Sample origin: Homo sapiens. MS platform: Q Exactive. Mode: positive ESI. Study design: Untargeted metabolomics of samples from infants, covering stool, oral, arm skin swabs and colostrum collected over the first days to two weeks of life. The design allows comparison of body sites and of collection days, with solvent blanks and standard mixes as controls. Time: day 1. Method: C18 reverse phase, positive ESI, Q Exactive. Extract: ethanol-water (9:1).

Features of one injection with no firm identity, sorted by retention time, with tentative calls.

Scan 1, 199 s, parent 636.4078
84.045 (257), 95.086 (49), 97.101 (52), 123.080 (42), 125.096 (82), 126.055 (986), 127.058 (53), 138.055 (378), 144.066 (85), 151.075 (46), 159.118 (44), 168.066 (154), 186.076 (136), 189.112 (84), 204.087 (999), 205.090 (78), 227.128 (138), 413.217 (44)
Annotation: Tentative formulas, best first: C35H58NO9+ (score 0.09, explains 90%). Small ions: 144.066 C6H10NO3+, 97.101 C7H13+, 84.045 C4H6NO+. Commonly read as 84.045 (glutamate or glutamine fragment), though other structures fit.

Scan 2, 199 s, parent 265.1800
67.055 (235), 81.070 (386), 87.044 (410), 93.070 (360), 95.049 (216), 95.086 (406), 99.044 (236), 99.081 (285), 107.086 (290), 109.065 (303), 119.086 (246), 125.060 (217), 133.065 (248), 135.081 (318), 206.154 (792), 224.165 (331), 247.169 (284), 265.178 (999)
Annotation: Neutral losses: H2O to 247.169. Small ions: 125.060 C7H9O2+, 119.086 C9H11+, 107.086 C8H11+, 95.086 C7H11+, 93.070 C7H9+, 87.044 C4H7O2+, 81.070 C6H9+, 67.055 C5H7+.

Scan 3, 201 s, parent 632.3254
59.050 (207, C3H7O+), 67.055 (183, C5H7+), 89.060 (189, C4H9O2+), 95.049 (357, C6H7O+), 95.086 (156, C7H11+), 97.101 (111, C7H13+), 99.044 (194, C5H7O2+), 107.086 (248, C8H11+), 109.065 (199, C7H9O+), 119.085 (161, C9H11+), 125.096 (348, C8H13O+), 143.086 (265, C11H11+), 169.101 (352, C13H13+), 185.133 (174, C14H17+), 227.145 (999), 228.147 (174), 287.164 (198, C18H23O3+), 492.404 (246)
Annotation: Ion C30H50NO13+, likely [M+NH4]+ of C30H46O13; structure open. Estimated probability 0.75.

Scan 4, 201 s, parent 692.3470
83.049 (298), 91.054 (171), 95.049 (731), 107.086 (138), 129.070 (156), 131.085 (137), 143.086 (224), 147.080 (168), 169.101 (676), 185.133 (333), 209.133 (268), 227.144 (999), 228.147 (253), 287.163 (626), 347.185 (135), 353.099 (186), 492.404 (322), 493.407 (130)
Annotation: Small ions: 169.101 C13H13+, 143.086 C11H11+, 131.085 C10H11+, 129.070 C10H9+, 107.086 C8H11+, 91.054 C7H7+. Commonly read as 91.054 (benzyl or tropylium), though other structures fit.

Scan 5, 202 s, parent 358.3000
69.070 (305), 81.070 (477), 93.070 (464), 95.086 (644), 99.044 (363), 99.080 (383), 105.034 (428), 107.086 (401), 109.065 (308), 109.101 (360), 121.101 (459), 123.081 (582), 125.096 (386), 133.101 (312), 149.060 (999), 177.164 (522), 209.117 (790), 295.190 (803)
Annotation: Small ions: 133.101 C10H13+, 121.101 C9H13+, 109.101 C8H13+, 107.086 C8H11+, 95.086 C7H11+, 93.070 C7H9+, 81.070 C6H9+, 69.070 C5H9+.

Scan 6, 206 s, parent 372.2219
81.070 (498, C6H9+), 89.060 (707), 93.070 (476, C7H9+), 95.086 (680, C7H11+), 105.034 (300, C7H5O+), 107.086 (520, C8H11+), 109.101 (470, C8H13+), 111.080 (278, C7H11O+), 119.086 (269, C9H11+), 121.101 (413, C9H13+), 122.027 (445, C3H8NO2S+), 132.011 (375, C4H6NO2S+), 133.086 (314), 149.060 (340, C9H9O2+), 163.075 (999, C10H11O2+), 191.179 (286, C14H23+), 312.198 (313, C17H30NO2S+ (loss of C2H4O2)), 372.221 (350, C19H34NO4S+ precursor)
Annotation: Ion C19H34NO4S+, likely [M+H]+ of C19H33NO4S; structure open. Estimated probability 0.81.

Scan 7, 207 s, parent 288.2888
57.070 (77, C4H9+), 69.070 (46, C5H9+), 70.065 (35), 71.086 (81, C5H11+), 81.070 (53, C6H9+), 83.086 (42, C6H11+), 88.076 (130), 93.070 (58, C7H9+), 95.086 (44, C7H11+), 99.080 (36, C6H11O+), 106.086 (269), 109.101 (39, C8H13+), 123.080 (54), 133.101 (35), 151.112 (33), 217.195 (33), 253.180 (37), 288.289 (999, C17H38NO2+ precursor)
Annotation: Tentative composition C17H38NO2+. A better scan would help confirm this. Estimated probability 0.88.

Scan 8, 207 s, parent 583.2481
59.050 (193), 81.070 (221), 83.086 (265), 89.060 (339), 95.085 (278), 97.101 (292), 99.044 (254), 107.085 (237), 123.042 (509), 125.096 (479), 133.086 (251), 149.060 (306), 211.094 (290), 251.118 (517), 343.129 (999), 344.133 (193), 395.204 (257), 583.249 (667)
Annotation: Small ions: 107.085 C8H11+, 97.101 C7H13+, 95.085 C7H11+, 89.060 C4H9O2+, 83.086 C6H11+, 81.070 C6H9+, 59.050 C3H7O+. Commonly read as 89.060 (polyethylene glycol unit), though other structures fit.

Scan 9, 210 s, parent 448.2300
81.034 (46, C5H5O+), 107.086 (46, C8H11+), 111.044 (41, C6H7O2+), 133.065 (999, C9H9O+), 134.068 (78), 149.060 (71, C9H9O2+), 151.076 (65, C9H11O2+), 279.123 (58, C15H19O5+), 297.133 (270, C15H21O6+), 298.137 (49)
Annotation: Ion C24H34NO7+, likely [M+NH4]+ of C24H30O7; structure open. Estimated probability 0.87.

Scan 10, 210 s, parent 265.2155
57.070 (203, C4H9+), 67.055 (454, C5H7+), 69.070 (107, C5H9+), 71.013 (117, C3H3O2+), 81.070 (497, C6H9+), 87.044 (178, C4H7O2+), 89.023 (999), 93.070 (148, C7H9+), 95.086 (401, C7H11+), 99.044 (113, C5H7O2+), 99.081 (127, C6H11O+), 107.086 (153, C8H11+), 109.101 (242, C8H13+), 121.101 (183, C9H13+), 123.117 (224, C9H15+), 135.117 (129, C10H15+), 145.086 (135), 265.216 (538, C17H29O2+ precursor)
Annotation: Composition C17H29O2+; not identified further. Estimated probability 1.00.

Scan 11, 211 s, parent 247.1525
57.070 (128, C4H9+), 71.013 (193, C3H3O2+), 89.023 (999, C3H5O3+), 124.087 (347), 145.086 (56, C7H13O3+)
Annotation: [M+H]+ of C12H22O5; best candidate, uncertain: dibutyl (s)-malate, CCCCOC(=O)CC(O)C(=O)OCCCC. Class: Hydroxy acids and derivatives. Estimated probability 0.67.
Possible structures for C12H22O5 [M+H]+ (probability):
  dibutyl (s)-malate, CCCCOC(=O)CC(O)C(=O)OCCCC 0.67
  none of these 0.33

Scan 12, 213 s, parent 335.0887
69.070 (36, C5H9+), 81.070 (27, C6H9+), 83.086 (26, C6H11+), 95.085 (31, C7H11+), 97.101 (32), 99.044 (35, C5H7O2+), 99.080 (32, C6H11O+), 105.033 (52, C7H5O+), 107.085 (27, C8H11+), 123.080 (26, C8H11O+), 125.096 (52), 149.060 (242, C9H9O2+), 150.063 (30), 169.122 (63), 189.112 (83), 295.188 (34), 317.210 (45), 335.089 (999, C18H16NaO5+ precursor)
Annotation: Ion C18H16NaO5+, likely [M+Na]+ of C18H16O5; structure open. This ion alone may not settle the call. Estimated probability 0.79.

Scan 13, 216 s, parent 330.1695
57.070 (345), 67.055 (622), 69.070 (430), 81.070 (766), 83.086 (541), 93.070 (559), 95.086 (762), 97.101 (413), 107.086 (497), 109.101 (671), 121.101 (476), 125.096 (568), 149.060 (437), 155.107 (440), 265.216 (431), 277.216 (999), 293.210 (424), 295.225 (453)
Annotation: Small ions: 121.101 C9H13+, 109.101 C8H13+, 107.086 C8H11+, 97.101 C7H13+, 95.086 C7H11+, 93.070 C7H9+, 83.086 C6H11+, 81.070 C6H9+, 69.070 C5H9+, 67.055 C5H7+, 57.070 C4H9+.

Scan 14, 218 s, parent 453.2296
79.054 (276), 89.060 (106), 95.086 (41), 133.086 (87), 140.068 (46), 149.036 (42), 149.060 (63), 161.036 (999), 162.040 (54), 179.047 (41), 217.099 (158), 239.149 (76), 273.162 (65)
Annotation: Small ions: 89.060 C4H9O2+, 79.054 C6H7+.

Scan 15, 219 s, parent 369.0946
95.086 (70, C7H11+), 105.034 (205, C7H5O+), 113.096 (130, C7H13O+), 127.075 (72, C7H11O2+), 141.091 (165, C8H13O2+), 149.060 (754, C9H9O2+), 150.063 (82), 152.995 (58), 162.979 (58), 163.075 (135, C10H11O2+), 180.990 (263), 181.993 (91), 185.117 (105), 217.047 (999, C10H10NaO4+), 218.051 (106), 369.095 (56, C18H18NaO7+ precursor)
Annotation: Ion C18H18NaO7+, likely [M+Na]+ of C18H18O7; structure open. This ion alone may not settle the call. Estimated probability 0.90.

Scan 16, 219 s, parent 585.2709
59.050 (136, C3H7O+), 69.070 (125, C5H9+), 81.070 (140, C6H9+), 83.086 (142, C6H11+), 89.060 (413), 95.086 (150, C7H11+), 97.101 (311, C7H13+), 107.086 (176, C8H11+), 109.101 (151, C8H13+), 125.096 (348, C8H13O+), 133.086 (243), 153.091 (189, C9H13O2+), 189.112 (207, C9H17O4+), 227.128 (279), 238.110 (149, C15H14N2O+•), 253.133 (999, C16H17N2O+), 254.139 (226), 345.145 (426, C18H21N2O5+)
Annotation: Ion C33H37N4O6+, likely [M+H]+ of C33H36N4O6; structure open. A better scan would help confirm this. Estimated probability 0.86.
Possible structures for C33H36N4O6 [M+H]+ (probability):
  C=CC1=C(C)C(=Cc2[nH]c(Cc3[nH]c(C=C4NC(=O)C(C)=C4CCC(=O)O)c(CCC(=O)O)c3C)c(C)c2C=C)NC1=O 0.12
  C=CC1=C(C)C(=O)NC1=Cc1[nH]c(Cc2[nH]c(C=C3NC(=O)C(C)=C3CCC(=O)O)c(CCC(=O)O)c2C)c(C=C)c1C 0.06
  C=C=c1c(C)c(O)[nH]c1=Cc1[nH]c(Cc2[nH]c(C=c3[nH]c(O)c(C)c3=CCC(=O)O)c(CCC(=O)O)c2C)c(C)c1C=C 0.04
  none of these 0.78

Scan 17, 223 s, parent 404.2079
81.070 (154, C6H9+), 97.101 (443, C7H13+), 105.033 (318, C7H5O+), 107.085 (186, C8H11+), 121.028 (279, C7H5O2+), 125.096 (654, C8H13O+), 149.059 (142, C9H9O2+), 153.091 (181, C9H13O2+), 163.075 (999, C10H11O2+), 171.102 (177, C9H15O3+), 179.070 (999, C10H11O3+), 189.112 (770, C9H17O4+), 201.148 (162, C11H21O3+), 227.128 (240, C12H19O4+), 253.141 (145), 369.227 (894), 370.231 (212), 387.239 (418)
Annotation: Tentative composition C22H30NO6+. A better scan would help confirm this. Estimated probability 0.70.

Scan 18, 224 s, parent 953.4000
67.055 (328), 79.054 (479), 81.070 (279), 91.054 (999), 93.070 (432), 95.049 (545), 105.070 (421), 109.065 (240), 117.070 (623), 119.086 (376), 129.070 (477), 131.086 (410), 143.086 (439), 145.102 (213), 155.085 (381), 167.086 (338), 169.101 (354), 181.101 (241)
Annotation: Small ions: 169.101 C13H13+, 155.085 C12H11+, 145.102 C11H13+, 143.086 C11H11+, 131.086 C10H11+, 129.070 C10H9+, 119.086 C9H11+, 117.070 C9H9+, 105.070 C8H9+, 93.070 C7H9+, 91.054 C7H7+, 81.070 C6H9+, 79.054 C6H7+, 67.055 C5H7+. Commonly read as 91.054 (benzyl or tropylium), though other structures fit.

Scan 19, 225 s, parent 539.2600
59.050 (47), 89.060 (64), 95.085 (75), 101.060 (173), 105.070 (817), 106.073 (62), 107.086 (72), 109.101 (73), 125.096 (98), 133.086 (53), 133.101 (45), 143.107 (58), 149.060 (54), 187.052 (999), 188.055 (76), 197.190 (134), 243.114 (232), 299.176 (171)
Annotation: Small ions: 143.107 C8H15O2+, 133.086 C6H13O3+, 109.101 C8H13+, 107.086 C8H11+, 105.070 C8H9+, 95.085 C7H11+, 89.060 C4H9O2+.

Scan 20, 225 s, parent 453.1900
69.070 (196, C5H9+), 83.086 (156, C6H11+), 89.060 (383), 93.070 (98, C7H9+), 95.086 (172, C7H11+), 97.101 (161, C7H13+), 107.086 (103, C8H11+), 109.101 (178, C8H13+), 111.117 (142, C8H15+), 123.116 (111, C9H15+), 133.086 (283), 140.068 (276), 161.036 (120), 163.075 (103, C10H11O2+), 179.047 (135, C11H8NaO+), 197.190 (378, C13H25O+), 239.149 (351, C10H23O6+), 453.189 (999, C24H30NaO7+ precursor)
Annotation: Ion C24H30NaO7+, likely [M+Na]+ of C24H30O7; structure open. This ion alone may not settle the call. Estimated probability 0.89.

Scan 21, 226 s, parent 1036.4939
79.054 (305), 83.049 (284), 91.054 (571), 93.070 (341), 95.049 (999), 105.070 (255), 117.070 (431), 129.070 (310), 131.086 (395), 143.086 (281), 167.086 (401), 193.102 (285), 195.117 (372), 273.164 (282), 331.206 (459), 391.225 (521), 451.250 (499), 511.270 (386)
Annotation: Small ions: 143.086 C11H11+, 131.086 C10H11+, 129.070 C10H9+, 117.070 C9H9+, 105.070 C8H9+, 93.070 C7H9+, 91.054 C7H7+, 79.054 C6H7+. Commonly read as 91.054 (benzyl or tropylium), though other structures fit.

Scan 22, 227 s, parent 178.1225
58.066 (185, C3H8N+), 73.029 (58), 91.054 (136, C7H7+ (loss of C4H9NO)), 119.049 (439, C8H7O+ (loss of C3H9N)), 120.053 (35), 121.029 (621), 178.123 (999, C11H16NO+ precursor)
Annotation: Composition C11H16NO+; not identified further. Estimated probability 1.00.
Possible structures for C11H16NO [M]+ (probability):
  trimethyl(phenacyl)azanium, C[N+](C)(C)CC(=O)c1ccccc1 0.38
  (2-formylphenyl)methyl-trimethylazanium, C[N+](C)(C)Cc1ccccc1C=O 0.06
  (3-formylphenyl)methyl-trimethylazanium, C[N+](C)(C)Cc1cccc(C=O)c1 0.05
  none of these 0.51

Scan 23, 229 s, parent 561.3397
55.055 (201, C4H7+), 59.050 (343, C3H7O+), 81.070 (247, C6H9+), 83.086 (241, C6H11+), 89.060 (274), 93.070 (290, C7H9+), 95.086 (319, C7H11+), 97.101 (236, C7H13+), 99.044 (200, C5H7O2+), 107.086 (310, C8H11+), 109.101 (290, C8H13+), 121.101 (208, C9H13+), 125.096 (550, C8H13O+), 133.086 (208), 227.128 (329, C12H19O4+), 245.139 (188, C12H21O5+), 345.203 (521, C19H30NaO4+), 561.341 (999, C30H50NaO8+ precursor)
Annotation: Tentative composition C30H50NaO8+. Estimated probability 0.56.

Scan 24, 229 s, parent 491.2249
95.049 (65, C6H7O+), 105.034 (985, C7H5O+), 106.037 (88), 125.096 (69, C8H13O+), 149.060 (852, C9H9O2+), 150.063 (81), 179.002 (46), 197.012 (172), 267.053 (92), 271.115 (114, C11H20NaO6+), 334.096 (999), 335.098 (92), 369.189 (58), 371.081 (90), 375.143 (72, C18H24NaO7+), 475.108 (125), 491.225 (599, C24H36NaO9+ precursor)
Annotation: Ion C24H36NaO9+, likely [M+Na]+ of C24H36O9; structure open. A better scan would help confirm this. Estimated probability 0.88.

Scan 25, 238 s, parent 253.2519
57.070 (327, C4H9+), 67.055 (233, C5H7+), 69.070 (238, C5H9+), 71.086 (275, C5H11+), 81.070 (357, C6H9+), 83.086 (279, C6H11+), 87.044 (999), 93.070 (231, C7H9+), 95.086 (521, C7H11+), 97.101 (256, C7H13+), 99.080 (248, C6H11O+), 104.107 (191), 105.070 (213), 109.101 (325, C8H13+), 119.086 (202), 140.995 (369), 147.117 (306), 217.195 (269)
Annotation: Composition C17H33O+; not identified further. Estimated probability 0.98.
